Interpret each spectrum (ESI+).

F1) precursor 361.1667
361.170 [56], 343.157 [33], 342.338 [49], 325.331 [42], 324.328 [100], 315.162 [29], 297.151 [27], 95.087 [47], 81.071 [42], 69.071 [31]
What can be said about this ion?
C20H25O6+; most likely C20H24O6 as [M+H]+. No structure assigned. Confidence 0.80. RT = 5.9 min.
Chance of each structure for C20H24O6 [M+H]+: Triptolide, CC(C)C12OC1C1OC13C1(C)CCC4=C(COC4=O)C1CC1OC13C2O, p=0.06; CC(C)C12OC1C13OC1CC1C4=C(CCC1(C)C31OC1C2O)C(=O)OC4, p=0.05; something else, p=0.89
Peak formulas, by exact mass: 361.170 C20H25O6+ precursor; 343.157 C20H23O5+ loss of H2O; 315.162 C19H23O4+ loss of CH2O2; 297.151 C19H21O3+ loss of CH2O2 + H2O; 95.087 C7H11+; 81.071 C6H9+; 69.071 C5H9+

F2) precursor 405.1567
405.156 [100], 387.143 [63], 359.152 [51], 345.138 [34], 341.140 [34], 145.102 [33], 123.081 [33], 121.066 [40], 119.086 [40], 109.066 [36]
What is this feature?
C21H25O8+; most likely C21H24O8 as [M+H]+. No structure assigned. Confidence 0.74. RT = 5.5 min.
Peak formulas, by exact mass: 405.156 C21H25O8+ precursor; 359.152 C20H23O6+ loss of CH2O2; 341.140 C20H21O5+ loss of CH2O2 + H2O; 145.102 C11H13+; 121.066 C8H9O+; 119.086 C9H11+; 109.066 C7H9O+

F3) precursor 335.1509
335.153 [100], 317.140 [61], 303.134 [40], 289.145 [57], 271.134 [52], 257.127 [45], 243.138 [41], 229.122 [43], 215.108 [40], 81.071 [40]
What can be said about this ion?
C18H23O6+; most likely C18H22O6 as [M+H]+. No structure assigned. Confidence 0.80. RT = 6.0 min.
Peak formulas, by exact mass: 335.153 C18H23O6+ precursor; 317.140 C18H21O5+ loss of H2O; 289.145 C17H21O4+ loss of CH2O2; 271.134 C17H19O3+ loss of CH2O2 + H2O; 243.138 C16H19O2+ loss of C2H4O4; 215.108 C14H15O2+; 81.071 C6H9+

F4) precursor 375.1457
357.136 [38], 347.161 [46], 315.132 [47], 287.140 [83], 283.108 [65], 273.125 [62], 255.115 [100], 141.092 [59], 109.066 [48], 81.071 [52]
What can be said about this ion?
Neutral losses: H2O to 357.136. Low-mass fragments fit 81.071 C6H9+. RT = 5.6 min

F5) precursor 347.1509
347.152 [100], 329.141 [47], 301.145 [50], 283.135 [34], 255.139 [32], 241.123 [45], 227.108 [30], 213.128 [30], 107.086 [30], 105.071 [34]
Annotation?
C19H23O6+; most likely C19H22O6 as [M+H]+. No structure assigned. Confidence 0.79. RT = 6.0 min.
Peak formulas, by exact mass: 347.152 C19H23O6+ precursor; 329.141 C19H21O5+ loss of H2O; 301.145 C18H21O4+ loss of CH2O2; 283.135 C18H19O3+ loss of CH2O2 + H2O; 255.139 C17H19O2+ loss of C2H4O4; 241.123 C16H17O2+; 227.108 C15H15O2+; 213.128 C15H17O+; 107.086 C8H11+; 105.071 C8H9+

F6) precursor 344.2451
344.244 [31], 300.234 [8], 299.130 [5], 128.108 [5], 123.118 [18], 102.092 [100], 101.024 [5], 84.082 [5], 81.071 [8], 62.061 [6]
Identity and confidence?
C18H34NO5+; most likely C18H33NO5 as [M+H]+. No structure assigned. Confidence 0.81. RT = 5.2 min.
Peak formulas, by exact mass: 344.244 C18H34NO5+ precursor; 128.108 C7H14NO+; 123.118 C9H15+; 102.092 C5H12NO+; 101.024 C4H5O3+; 84.082 C5H10N+; 81.071 C6H9+; 62.061 C2H8NO+

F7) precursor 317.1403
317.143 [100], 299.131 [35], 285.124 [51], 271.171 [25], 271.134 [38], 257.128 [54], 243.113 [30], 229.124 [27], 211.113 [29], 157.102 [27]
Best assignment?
Composition C18H21O5+; not identified further. Confidence 0.94. RT = 6.0 min.
Peak formulas, by exact mass: 317.143 C18H21O5+ precursor; 299.131 C18H19O4+ loss of H2O; 271.134 C17H19O3+ loss of CH2O2; 229.124 C15H17O2+ loss of C3H4O3; 211.113 C15H15O+; 157.102 C12H13+

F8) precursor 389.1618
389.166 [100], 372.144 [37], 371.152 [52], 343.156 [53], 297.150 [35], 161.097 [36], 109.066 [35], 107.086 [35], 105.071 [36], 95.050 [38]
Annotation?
C21H25O7+; most likely C21H24O7 as [M+H]+. No structure assigned. Confidence 0.76. RT = 5.5 min.
Chance of each structure for C21H24O7 [M+H]+: 11,12-Epoxypukalide, C=C(C)C1CCC23OC2C(CC2(C)OC2c2cc(C(=O)OC)c(o2)C1)OC3=O, p=0.06; CC(C)C12OC1C1OC13C1(C)CCC4=C(COC4=O)C1CC1OC13C2(O)C=O, p=0.04; something else, p=0.90
Peak formulas, by exact mass: 389.166 C21H25O7+ precursor; 371.152 C21H23O6+ loss of H2O; 343.156 C20H23O5+ loss of CH2O2; 297.150 C19H21O3+ loss of C2H4O4; 161.097 C11H13O+; 109.066 C7H9O+; 107.086 C8H11+; 105.071 C8H9+; 95.050 C6H7O+

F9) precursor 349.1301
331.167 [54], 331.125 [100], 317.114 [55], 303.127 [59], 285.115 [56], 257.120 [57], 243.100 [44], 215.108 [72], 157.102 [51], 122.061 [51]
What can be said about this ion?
C18H21O7+; most likely C18H20O7 as [M+H]+. No structure assigned. Confidence 0.77. RT = 4.9 min.
Peak formulas, by exact mass: 285.115 C17H17O4+ loss of CH2O2 + H2O; 257.120 C16H17O3+ loss of C2H4O4; 215.108 C14H15O2+; 157.102 C12H13+

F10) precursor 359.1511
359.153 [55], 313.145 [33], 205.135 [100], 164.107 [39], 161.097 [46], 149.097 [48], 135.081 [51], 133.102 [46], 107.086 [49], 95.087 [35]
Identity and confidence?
C20H23O6+; most likely C20H22O6 as [M+H]+. No structure assigned. Confidence 0.77. RT = 6.0 min.
Chance of each structure for C20H22O6 [M+H]+: Triptonide, CC(C)C12OC1C1OC13C1(C)CCC4=C(COC4=O)C1CC1OC13C2=O, p=0.12; something else, p=0.88
Peak formulas, by exact mass: 359.153 C20H23O6+ precursor; 313.145 C19H21O4+ loss of CH2O2; 161.097 C11H13O+; 149.097 C10H13O+; 107.086 C8H11+; 95.087 C7H11+

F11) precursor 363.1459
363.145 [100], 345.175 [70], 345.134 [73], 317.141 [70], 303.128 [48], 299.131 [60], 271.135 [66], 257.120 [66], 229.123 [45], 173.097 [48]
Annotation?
C19H23O7+; most likely C19H22O7 as [M+H]+. No structure assigned. Confidence 0.77. RT = 5.8 min.
Chance of each structure for C19H22O7 [M+H]+: Nagilactone C, CC(C)c1oc(=O)cc2c1C(O)C1OC(=O)C3(C)C(O)C4OC4C2(C)C13, p=0.15; something else, p=0.85
Peak formulas, by exact mass: 363.145 C19H23O7+ precursor; 345.134 C19H21O6+ loss of H2O; 317.141 C18H21O5+ loss of CH2O2; 299.131 C18H19O4+ loss of CH2O2 + H2O; 271.135 C17H19O3+ loss of C2H4O4; 257.120 C16H17O3+; 229.123 C15H17O2+; 173.097 C12H13O+

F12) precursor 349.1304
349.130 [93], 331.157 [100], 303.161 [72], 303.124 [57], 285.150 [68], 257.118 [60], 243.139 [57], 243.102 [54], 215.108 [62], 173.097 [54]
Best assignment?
Best ion formula, uncertain: C18H21O7+. Confidence 0.75. RT = 5.9 min.
Peak formulas, by exact mass: 349.130 C18H21O7+ precursor; 303.124 C17H19O5+ loss of CH2O2; 257.118 C16H17O3+ loss of C2H4O4; 243.139 C16H19O2+; 243.102 C15H15O3+; 215.108 C14H15O2+; 173.097 C12H13O+

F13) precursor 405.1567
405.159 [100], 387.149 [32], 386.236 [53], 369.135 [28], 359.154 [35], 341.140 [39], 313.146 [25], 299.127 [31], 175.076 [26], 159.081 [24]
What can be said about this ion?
Best ion formula, uncertain: C21H25O8+. Confidence 0.83. RT = 5.3 min.
Peak formulas, by exact mass: 405.159 C21H25O8+ precursor; 369.135 C21H21O6+ loss of 2 H2O; 341.140 C20H21O5+ loss of CH2O2 + H2O; 313.146 C19H21O4+ loss of C2H4O4; 175.076 C11H11O2+; 159.081 C11H11O+

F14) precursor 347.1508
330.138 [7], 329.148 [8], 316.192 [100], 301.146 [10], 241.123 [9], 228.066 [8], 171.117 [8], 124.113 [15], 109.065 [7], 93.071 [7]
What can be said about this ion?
C19H23O6+; most likely C19H22O6 as [M+H]+. No structure assigned. RT = 5.0 min

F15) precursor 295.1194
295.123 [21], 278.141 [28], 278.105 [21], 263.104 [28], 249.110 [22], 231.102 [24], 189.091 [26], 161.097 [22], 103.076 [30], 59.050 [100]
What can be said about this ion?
Best ion formula, uncertain: C15H19O6+. Confidence 0.84. RT = 5.0 min.
Chance of each structure for C15H18O6 [M+H]+: Merrilactone A, CC12OC3C4(C)C(=O)OCC4(C)C4(CC1O)OC(=O)CC324, p=0.14; something else, p=0.86
Peak formulas, by exact mass: 295.123 C15H19O6+ precursor; 231.102 C14H15O3+ loss of CH2O2 + H2O; 189.091 C12H13O2+; 161.097 C11H13O+; 103.076 C5H11O2+; 59.050 C3H7O+

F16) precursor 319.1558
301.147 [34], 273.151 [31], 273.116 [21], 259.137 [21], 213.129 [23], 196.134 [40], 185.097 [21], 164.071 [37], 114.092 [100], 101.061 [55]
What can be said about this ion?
C18H23O5+; most likely C18H22O5 as [M+H]+. No structure assigned. Confidence 0.88. RT = 5.7 min.
Peak formulas, by exact mass: 301.147 C18H21O4+ loss of H2O; 273.151 C17H21O3+ loss of CH2O2; 213.129 C15H17O+; 185.097 C13H13O+; 101.061 C5H9O2+

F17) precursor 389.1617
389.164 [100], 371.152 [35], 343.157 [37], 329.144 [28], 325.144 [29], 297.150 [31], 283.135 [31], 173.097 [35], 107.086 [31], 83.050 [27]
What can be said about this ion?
C21H25O7+; most likely C21H24O7 as [M+H]+. No structure assigned. Confidence 0.84. RT = 5.7 min.
Peak formulas, by exact mass: 389.164 C21H25O7+ precursor; 371.152 C21H23O6+ loss of H2O; 343.157 C20H23O5+ loss of CH2O2; 325.144 C20H21O4+ loss of CH2O2 + H2O; 297.150 C19H21O3+ loss of C2H4O4; 283.135 C18H19O3+; 173.097 C12H13O+; 107.086 C8H11+; 83.050 C5H7O+

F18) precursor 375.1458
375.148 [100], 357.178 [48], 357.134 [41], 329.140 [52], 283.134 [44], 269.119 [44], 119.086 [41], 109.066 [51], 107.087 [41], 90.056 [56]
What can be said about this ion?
C20H23O7+; most likely C20H22O7 as [M+H]+. No structure assigned. Confidence 0.92. RT = 6.0 min.
Chance of each structure for C20H22O7 [M+H]+: Saudin, CC1C(=O)OC23CCC4(C)C(=O)OCC45OC(c4ccoc4)(CC1C25C)O3, p=0.07; Tinosporide, CC12CC(c3ccoc3)OC(=O)C1CCC1(C)C2C2OC(=O)C1(O)C1OC21, p=0.06; CC1C2CC34COC(=O)C3CC=CC4C13CC(C1=CC(=O)OC1O)OC3O2, p=0.04; CC1CCC23C(O)OC4CC2(OC(=O)C43C)C12CC(c1ccoc1)OC2=O, p=0.04; CC(C=O)C12OC1C1OC13C1(C)CCC4=C(COC4=O)C1CC1OC13C2O, p=0.03; something else, p=0.76
Peak formulas, by exact mass: 375.148 C20H23O7+ precursor; 357.134 C20H21O6+ loss of H2O; 329.140 C19H21O5+ loss of CH2O2; 283.134 C18H19O3+ loss of C2H4O4; 269.119 C17H17O3+; 119.086 C9H11+; 109.066 C7H9O+; 107.087 C8H11+

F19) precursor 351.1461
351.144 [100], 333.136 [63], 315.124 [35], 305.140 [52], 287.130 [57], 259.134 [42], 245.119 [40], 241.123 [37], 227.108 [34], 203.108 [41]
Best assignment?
C18H23O7+; most likely C18H22O7 as [M+H]+. No structure assigned. Confidence 0.88. RT = 5.8 min.
Peak formulas, by exact mass: 351.144 C18H23O7+ precursor; 333.136 C18H21O6+ loss of H2O; 315.124 C18H19O5+ loss of 2 H2O; 305.140 C17H21O5+ loss of CH2O2; 287.130 C17H19O4+ loss of CH2O2 + H2O; 259.134 C16H19O3+ loss of C2H4O4; 245.119 C15H17O3+; 241.123 C16H17O2+; 227.108 C15H15O2+; 203.108 C13H15O2+

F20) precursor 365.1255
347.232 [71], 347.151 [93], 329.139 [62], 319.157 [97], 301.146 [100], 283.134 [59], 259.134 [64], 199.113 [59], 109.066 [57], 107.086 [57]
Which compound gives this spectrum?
Reads as calcium adduct ion (CaC15H26O6Na+). Confidence 0.52. RT = 5.7 min

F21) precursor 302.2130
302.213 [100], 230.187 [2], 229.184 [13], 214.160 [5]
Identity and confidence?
Best ion formula, uncertain: C19H28NO2+. Confidence 0.62. RT = 5.3 min.
Peak formulas, by exact mass: 302.213 C19H28NO2+ precursor; 229.184 C16H23N+•; 214.160 C15H20N+ loss of C4H8O2

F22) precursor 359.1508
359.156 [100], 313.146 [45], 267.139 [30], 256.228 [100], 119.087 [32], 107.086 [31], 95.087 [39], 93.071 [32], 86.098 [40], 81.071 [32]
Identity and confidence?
Neutral losses: CH2O2 to 313.146. Low-mass fragments fit 119.087 C9H11+, 107.086 C8H11+, 95.087 C7H11+, 93.071 C7H9+, 86.098 C5H12N+, 81.071 C6H9+. Possible markers: 86.098 (leucine or isoleucine immonium). RT = 5.3 min

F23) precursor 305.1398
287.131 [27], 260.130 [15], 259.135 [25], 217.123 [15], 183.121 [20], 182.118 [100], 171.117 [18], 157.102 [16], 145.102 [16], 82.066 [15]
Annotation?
C17H21O5+; most likely C17H20O5 as [M+H]+. No structure assigned. Confidence 0.83. RT = 5.5 min.
Peak formulas, by exact mass: 287.131 C17H19O4+ loss of H2O; 259.135 C16H19O3+ loss of CH2O2; 217.123 C14H17O2+ loss of C3H4O3; 171.117 C13H15+; 157.102 C12H13+; 145.102 C11H13+

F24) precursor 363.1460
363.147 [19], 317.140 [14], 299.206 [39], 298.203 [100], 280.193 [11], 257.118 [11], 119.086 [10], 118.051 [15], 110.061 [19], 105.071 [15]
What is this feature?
C19H23O7+; most likely C19H22O7 as [M+H]+. No structure assigned. Some main peaks are unassigned, so the spectrum may be mixed. RT = 6.0 min

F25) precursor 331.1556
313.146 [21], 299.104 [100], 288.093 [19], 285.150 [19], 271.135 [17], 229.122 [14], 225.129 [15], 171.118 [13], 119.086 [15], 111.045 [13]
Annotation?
C19H23O5+; most likely C19H22O5 as [M+H]+. No structure assigned. Confidence 0.86. RT = 5.8 min.
Peak formulas, by exact mass: 313.146 C19H21O4+ loss of H2O; 285.150 C18H21O3+ loss of CH2O2; 271.135 C17H19O3+ loss of C2H4O2; 225.129 C16H17O+; 171.118 C13H15+; 119.086 C9H11+; 111.045 C6H7O2+

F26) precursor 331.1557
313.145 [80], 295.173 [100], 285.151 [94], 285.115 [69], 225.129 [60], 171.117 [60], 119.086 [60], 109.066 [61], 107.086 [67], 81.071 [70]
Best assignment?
C19H23O5+; most likely C19H22O5 as [M+H]+. No structure assigned. Confidence 0.84. RT = 5.6 min.
Chance of each structure for C19H22O5 [M+H]+: Maoecrystal V, CC1C(=O)C23CCC1CC21OC2C(C)(C)C=CC(=O)C23COC1=O, p=0.05; Ineleganolide, C=C(C)C1CC(=O)C2C3OC4(C)CC5OC(=O)C(C2C1)C5C4C3=O, p=0.05; something else, p=0.90
Peak formulas, by exact mass: 313.145 C19H21O4+ loss of H2O; 285.151 C18H21O3+ loss of CH2O2; 285.115 C17H17O4+ loss of C2H6O; 225.129 C16H17O+; 171.117 C13H15+; 119.086 C9H11+; 109.066 C7H9O+; 107.086 C8H11+; 81.071 C6H9+

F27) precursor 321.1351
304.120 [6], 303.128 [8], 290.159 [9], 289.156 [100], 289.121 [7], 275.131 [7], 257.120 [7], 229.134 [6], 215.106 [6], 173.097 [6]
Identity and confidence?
C17H21O6+; most likely C17H20O6 as [M+H]+. No structure assigned. RT = 5.0 min

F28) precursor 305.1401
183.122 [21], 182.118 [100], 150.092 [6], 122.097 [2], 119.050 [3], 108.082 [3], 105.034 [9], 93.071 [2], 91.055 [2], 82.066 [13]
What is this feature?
C17H21O5+; most likely C17H20O5 as [M+H]+. No structure assigned. Some main peaks are unassigned, so the spectrum may be mixed. RT = 5.3 min

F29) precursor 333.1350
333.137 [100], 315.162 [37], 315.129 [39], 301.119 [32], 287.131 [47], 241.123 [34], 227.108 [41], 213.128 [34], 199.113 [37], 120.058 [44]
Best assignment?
C18H21O6+; most likely C18H20O6 as [M+H]+. No structure assigned. Confidence 0.88. RT = 5.7 min.
Peak formulas, by exact mass: 333.137 C18H21O6+ precursor; 287.131 C17H19O4+ loss of CH2O2; 241.123 C16H17O2+ loss of C2H4O4; 227.108 C15H15O2+; 213.128 C15H17O+; 199.113 C14H15O+; 120.058 C8H8O+•

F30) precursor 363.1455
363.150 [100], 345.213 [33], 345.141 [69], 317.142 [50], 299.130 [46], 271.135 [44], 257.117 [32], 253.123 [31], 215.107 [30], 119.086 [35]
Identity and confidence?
C19H23O7+; most likely C19H22O7 as [M+H]+. No structure assigned. Confidence 0.87. RT = 5.4 min.
Chance of each structure for C19H22O7 [M+H]+: Nagilactone C, CC(C)c1oc(=O)cc2c1C(O)C1OC(=O)C3(C)C(O)C4OC4C2(C)C13, p=0.17; something else, p=0.83
Peak formulas, by exact mass: 363.150 C19H23O7+ precursor; 317.142 C18H21O5+ loss of CH2O2; 299.130 C18H19O4+ loss of CH2O2 + H2O; 271.135 C17H19O3+ loss of C2H4O4; 257.117 C16H17O3+; 253.123 C17H17O2+; 215.107 C14H15O2+; 119.086 C9H11+

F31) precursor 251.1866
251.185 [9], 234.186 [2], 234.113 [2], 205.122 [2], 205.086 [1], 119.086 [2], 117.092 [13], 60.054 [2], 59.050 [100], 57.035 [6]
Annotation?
Tentatively Tetrapropylene glycol, CC(O)COC(C)COC(C)COC(C)CO (C12H26O5, [M+H]+). Class: Organooxygen compounds. Confidence 0.52. RT = 4.9 min.
Chance of each structure for C12H26O5 [M+H]+: Tetrapropylene glycol, CC(O)COC(C)COC(C)COC(C)CO, p=0.52; CC(O)COCC(C)OC(C)COCC(C)O, p=0.07; 1-[2-[2-(2-hydroxypropoxy)propoxy]propoxy]propan-2-ol, CC(O)COCC(C)OCC(C)OCC(C)O, p=0.06; 3-[3-[3-(3-hydroxypropoxy)propoxy]propoxy]propan-1-ol, OCCCOCCCOCCCOCCCO, p=0.04; something else, p=0.31
Peak formulas, by exact mass: 251.185 C12H27O5+ precursor; 117.092 C6H13O2+; 59.050 C3H7O+; 57.035 C3H5O+

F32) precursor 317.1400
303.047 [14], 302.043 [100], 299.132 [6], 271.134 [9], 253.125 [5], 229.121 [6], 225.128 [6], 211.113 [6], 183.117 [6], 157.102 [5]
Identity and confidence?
Composition C18H21O5+; not identified further. A better scan would help confirm this. RT = 5.2 min

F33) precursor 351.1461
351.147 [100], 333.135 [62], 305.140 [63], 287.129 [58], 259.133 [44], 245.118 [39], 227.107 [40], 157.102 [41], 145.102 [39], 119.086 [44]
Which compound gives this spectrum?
Best ion formula, uncertain: C18H23O7+. Confidence 0.84. RT = 6.0 min.
Peak formulas, by exact mass: 351.147 C18H23O7+ precursor; 333.135 C18H21O6+ loss of H2O; 305.140 C17H21O5+ loss of CH2O2; 287.129 C17H19O4+ loss of CH2O2 + H2O; 259.133 C16H19O3+ loss of C2H4O4; 245.118 C15H17O3+; 227.107 C15H15O2+; 157.102 C12H13+; 145.102 C11H13+; 119.086 C9H11+

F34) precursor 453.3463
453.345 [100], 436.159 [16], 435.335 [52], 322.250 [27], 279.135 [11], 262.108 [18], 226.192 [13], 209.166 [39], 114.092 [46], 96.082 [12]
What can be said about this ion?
Best ion formula, uncertain: C24H45N4O4+. A better scan would help confirm this. Confidence 0.75. RT = 4.9 min.
Peak formulas, by exact mass: 453.345 C24H45N4O4+ precursor; 435.335 C24H43N4O3+ loss of H2O; 322.250 C18H32N3O2+; 226.192 C12H24N3O+; 209.166 C12H21N2O+; 114.092 C6H12NO+; 96.082 C6H10N+

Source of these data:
Source given for the study: environmental samples
Extract: PPL solid-phase extraction
Method: laboratory 12
Material: algae extract 45% in marine DOM
Dataset: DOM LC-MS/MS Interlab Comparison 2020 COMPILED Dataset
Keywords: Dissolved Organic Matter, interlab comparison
